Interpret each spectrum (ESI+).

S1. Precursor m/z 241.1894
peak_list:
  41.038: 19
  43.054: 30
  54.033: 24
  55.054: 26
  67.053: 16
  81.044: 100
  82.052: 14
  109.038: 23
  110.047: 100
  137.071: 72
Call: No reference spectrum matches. Candidate ion formulas, none certain: C13H25N2O2+ 0.11. Fragments with one fitting formula: 81.044 C4H5N2+, 67.053 C5H7+, 55.054 C4H7+, 54.033 C3H4N+, 43.054 C3H7+, 41.038 C3H5+. Observed at 7.8 min.

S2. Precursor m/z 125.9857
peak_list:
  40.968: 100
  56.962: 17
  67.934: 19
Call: Likely inorganic or metal-containing ion. Estimated probability 0.80. Observed at 7.8 min.

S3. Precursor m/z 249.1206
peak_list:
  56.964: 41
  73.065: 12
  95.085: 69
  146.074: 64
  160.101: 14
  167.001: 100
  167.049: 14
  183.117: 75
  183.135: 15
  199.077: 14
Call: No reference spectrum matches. No formula scored well. Fragments with one fitting formula: 95.085 C7H11+, 73.065 C4H9O+. Observed at 7.8 min.

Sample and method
Sample origin: Aspergillus section Flavi
MS platform: Agilent Quadrupole Time-of-Flight LC/MS
Study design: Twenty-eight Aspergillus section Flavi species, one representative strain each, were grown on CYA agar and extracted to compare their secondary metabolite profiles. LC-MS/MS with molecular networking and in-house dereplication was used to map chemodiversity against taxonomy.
This injection: extract: isopropanol:ethyl acetate (1:3) with 1% formic acid; material: agar culture plugs; time: 7 days; medium: Czapek yeast agar (CYA)
Data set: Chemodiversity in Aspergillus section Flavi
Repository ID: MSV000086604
